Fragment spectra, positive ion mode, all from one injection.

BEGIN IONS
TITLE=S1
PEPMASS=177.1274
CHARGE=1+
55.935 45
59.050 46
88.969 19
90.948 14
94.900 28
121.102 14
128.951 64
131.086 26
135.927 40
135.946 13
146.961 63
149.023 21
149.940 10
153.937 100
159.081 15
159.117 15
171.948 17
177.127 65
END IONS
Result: C12H17O+; most likely C12H16O as [M+H]+. No structure assigned. Much of the strong signal is not assigned to this ion. Observed at 0.6 min.

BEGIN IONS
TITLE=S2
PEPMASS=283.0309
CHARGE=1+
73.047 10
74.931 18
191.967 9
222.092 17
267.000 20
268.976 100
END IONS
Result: Likely inorganic or metal-containing ion. Observed at 0.6 min.

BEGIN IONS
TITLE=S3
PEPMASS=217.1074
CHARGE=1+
55.055 17 C4H7+ loss of C6H10O5
74.097 7
83.050 25 C5H7O+ loss of C5H10O4
85.065 6 C5H9O+ loss of C5H8O4
89.060 11 C4H9O2+ loss of C6H8O3
98.060 15
101.060 15 C5H9O2+ loss of C5H8O3
111.045 68 C6H7O2+ loss of C4H10O3
113.060 10 C6H9O2+ loss of C4H8O3
127.075 9 C7H11O2+ loss of C3H6O3
129.055 22 C6H9O3+ loss of C4H8O2
155.070 100 C8H11O3+ loss of C2H6O2
157.991 8
173.081 53 C8H13O4+ loss of C2H4O
193.948 10
217.105 36 precursor
END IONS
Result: Tentatively Lactone G (AA-DEG), O=C1CCCCC(=O)OCCOCCO1 or a related isomer (C10H16O5, [M+H]+). Observed at 0.6 min.
Chance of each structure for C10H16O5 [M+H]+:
  Lactone G (AA-DEG), O=C1CCCCC(=O)OCCOCCO1: 30%
  not listed: 70%

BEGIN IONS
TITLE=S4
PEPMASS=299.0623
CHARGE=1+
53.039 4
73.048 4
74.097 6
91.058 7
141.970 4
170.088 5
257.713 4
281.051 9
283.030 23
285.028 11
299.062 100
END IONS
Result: Likely metal adduct ion. Observed at 0.8 min.

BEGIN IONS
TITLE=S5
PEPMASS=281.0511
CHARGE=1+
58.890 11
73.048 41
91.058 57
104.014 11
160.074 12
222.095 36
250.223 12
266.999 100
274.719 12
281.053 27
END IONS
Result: Likely siloxane background ion. Observed at 0.8 min.

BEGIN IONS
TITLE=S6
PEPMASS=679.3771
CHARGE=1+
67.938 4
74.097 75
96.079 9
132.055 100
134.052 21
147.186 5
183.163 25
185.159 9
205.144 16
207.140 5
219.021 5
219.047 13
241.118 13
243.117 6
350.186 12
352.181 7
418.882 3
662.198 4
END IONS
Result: Fragments with one fitting formula: 132.055 C7H6N3+, 74.097 C4H12N+. Observed at 0.9 min.

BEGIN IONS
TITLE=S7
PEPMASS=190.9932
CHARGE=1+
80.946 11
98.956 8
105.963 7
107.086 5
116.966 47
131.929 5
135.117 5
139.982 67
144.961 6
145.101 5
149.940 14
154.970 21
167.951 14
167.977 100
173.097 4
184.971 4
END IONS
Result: Likely inorganic or metal-containing ion. Observed at 1.2 min.

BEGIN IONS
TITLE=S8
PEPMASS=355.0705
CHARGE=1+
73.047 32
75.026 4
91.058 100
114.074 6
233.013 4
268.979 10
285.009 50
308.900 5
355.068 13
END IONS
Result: Likely siloxane background ion. Observed at 1.3 min.

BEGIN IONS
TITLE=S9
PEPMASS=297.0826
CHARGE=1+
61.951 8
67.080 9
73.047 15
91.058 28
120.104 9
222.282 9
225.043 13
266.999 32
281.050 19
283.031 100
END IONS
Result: Likely iron adduct ion: FeC10H25O4S+. Observed at 1.5 min.

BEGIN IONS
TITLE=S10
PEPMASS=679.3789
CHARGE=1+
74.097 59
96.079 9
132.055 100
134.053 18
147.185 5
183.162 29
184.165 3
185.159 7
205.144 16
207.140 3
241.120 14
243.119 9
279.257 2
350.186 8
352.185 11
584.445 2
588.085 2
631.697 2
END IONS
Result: Fragments with one fitting formula: 132.055 C7H6N3+, 74.097 C4H12N+. Observed at 1.6 min.

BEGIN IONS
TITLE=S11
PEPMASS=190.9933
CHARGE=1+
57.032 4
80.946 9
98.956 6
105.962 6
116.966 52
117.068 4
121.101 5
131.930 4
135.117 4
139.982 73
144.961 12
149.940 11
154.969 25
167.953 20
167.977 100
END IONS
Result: Likely inorganic or metal-containing ion. Observed at 1.7 min.

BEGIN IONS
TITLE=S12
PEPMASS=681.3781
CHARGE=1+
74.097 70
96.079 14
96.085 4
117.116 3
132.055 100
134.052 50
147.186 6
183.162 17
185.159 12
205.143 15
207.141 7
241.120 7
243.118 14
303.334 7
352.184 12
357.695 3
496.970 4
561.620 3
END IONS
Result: Fragments with one fitting formula: 132.055 C7H6N3+, 74.097 C4H12N+. Observed at 1.9 min.

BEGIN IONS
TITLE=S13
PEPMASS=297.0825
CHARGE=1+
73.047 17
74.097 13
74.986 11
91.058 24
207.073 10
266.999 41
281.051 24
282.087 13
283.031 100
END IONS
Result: Likely iron adduct ion: FeC10H25O4S+. Observed at 1.9 min.

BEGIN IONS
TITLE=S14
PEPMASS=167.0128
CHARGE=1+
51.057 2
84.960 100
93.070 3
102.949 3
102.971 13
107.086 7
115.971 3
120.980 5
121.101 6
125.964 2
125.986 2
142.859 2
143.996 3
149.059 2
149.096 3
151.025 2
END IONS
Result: Likely inorganic or metal-containing ion. Observed at 2.0 min.

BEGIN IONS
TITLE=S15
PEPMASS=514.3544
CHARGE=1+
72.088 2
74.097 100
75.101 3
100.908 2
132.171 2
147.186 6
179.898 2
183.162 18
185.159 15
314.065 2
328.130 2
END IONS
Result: Fragments with one fitting formula: 74.097 C4H12N+. Candidate ion formulas, none certain: C31H48NO5+ (score 0.12, explains 51%). Observed at 2.1 min.

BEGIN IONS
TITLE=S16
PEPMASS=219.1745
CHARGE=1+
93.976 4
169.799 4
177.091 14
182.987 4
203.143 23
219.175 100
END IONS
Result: Composition C15H23O+; not identified further. Observed at 2.2 min.

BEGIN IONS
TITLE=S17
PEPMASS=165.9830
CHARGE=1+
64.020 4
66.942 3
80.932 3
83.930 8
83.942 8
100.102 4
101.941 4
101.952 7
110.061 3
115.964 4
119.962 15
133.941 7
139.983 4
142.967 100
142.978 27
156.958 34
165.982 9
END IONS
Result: Likely inorganic or metal-containing ion. Observed at 2.3 min.

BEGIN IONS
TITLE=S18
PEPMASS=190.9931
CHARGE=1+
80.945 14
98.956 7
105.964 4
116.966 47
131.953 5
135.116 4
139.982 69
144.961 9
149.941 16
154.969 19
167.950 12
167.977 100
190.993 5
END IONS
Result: Likely inorganic or metal-containing ion. Observed at 2.5 min.

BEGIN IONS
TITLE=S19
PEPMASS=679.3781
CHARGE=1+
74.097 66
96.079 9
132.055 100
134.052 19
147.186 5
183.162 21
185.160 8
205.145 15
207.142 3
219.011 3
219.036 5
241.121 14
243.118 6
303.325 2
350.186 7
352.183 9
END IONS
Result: Fragments with one fitting formula: 132.055 C7H6N3+, 74.097 C4H12N+. Observed at 2.6 min.

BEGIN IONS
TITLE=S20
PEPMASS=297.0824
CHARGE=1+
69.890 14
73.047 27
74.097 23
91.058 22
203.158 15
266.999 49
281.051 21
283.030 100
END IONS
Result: Likely iron adduct ion: FeC10H25O4S+. Observed at 2.7 min.

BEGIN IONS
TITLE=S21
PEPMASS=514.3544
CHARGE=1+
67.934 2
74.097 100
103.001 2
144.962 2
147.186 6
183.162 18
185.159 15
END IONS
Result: Fragments with one fitting formula: 74.097 C4H12N+. Observed at 2.8 min.

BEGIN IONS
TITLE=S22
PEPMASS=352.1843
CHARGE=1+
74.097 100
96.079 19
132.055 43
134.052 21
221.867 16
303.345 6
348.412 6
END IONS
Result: Fragments with one fitting formula: 132.055 C7H6N3+, 74.097 C4H12N+. Observed at 2.8 min.

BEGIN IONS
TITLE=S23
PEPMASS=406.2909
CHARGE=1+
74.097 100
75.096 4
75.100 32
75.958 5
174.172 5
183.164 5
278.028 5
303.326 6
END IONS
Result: Fragments with one fitting formula: 174.172 C7H20N5+, 74.097 C4H12N+. Observed at 2.9 min.

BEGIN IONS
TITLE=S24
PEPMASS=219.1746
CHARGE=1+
119.086 5 C9H11+ loss of C6H12O
159.117 4 C12H15+ loss of C3H8O
203.143 25 C14H19O+ loss of CH4
203.875 4
219.174 100 precursor
END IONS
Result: C15H23O+; most likely C15H22O as [M+H]+. No structure assigned. Observed at 2.9 min.

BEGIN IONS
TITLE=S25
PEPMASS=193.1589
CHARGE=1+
67.055 5 C5H7+ loss of C8H14O
81.070 4 C6H9+ loss of C7H12O
93.070 5 C7H9+ loss of C6H12O
95.086 4 C7H11+ loss of C6H10O
109.102 20 C8H13+ loss of C5H8O
119.086 8 C9H11+ loss of C4H10O
121.101 6 C9H13+ loss of C4H8O
133.101 6 C10H13+ loss of C3H8O
135.117 11 C10H15+ loss of C3H6O
137.096 78 C9H13O+ loss of C4H8
141.970 12
146.974 7
151.112 8 C10H15O+ loss of C3H6
169.974 5
169.990 5
170.973 14
175.148 16 C13H19+ loss of H2O
193.159 100 precursor
END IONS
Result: C13H21O+; most likely C13H20O as [M+H]+. No structure assigned. Observed at 3.2 min.
Chance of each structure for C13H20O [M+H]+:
  Ionone, CC(=O)C=CC1C(C)=CCCC1(C)C: 42%
  3,5,5-trimethyl-6-(2-methylprop-1-enyl)cyclohex-3-en-1-one, CC(C)=CC1C(=O)CC(C)=CC1(C)C: 4%
  not listed: 54%

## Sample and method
Sample metadata: run type: blank
Title: ChemProp2-Xenobiotic Metabolism
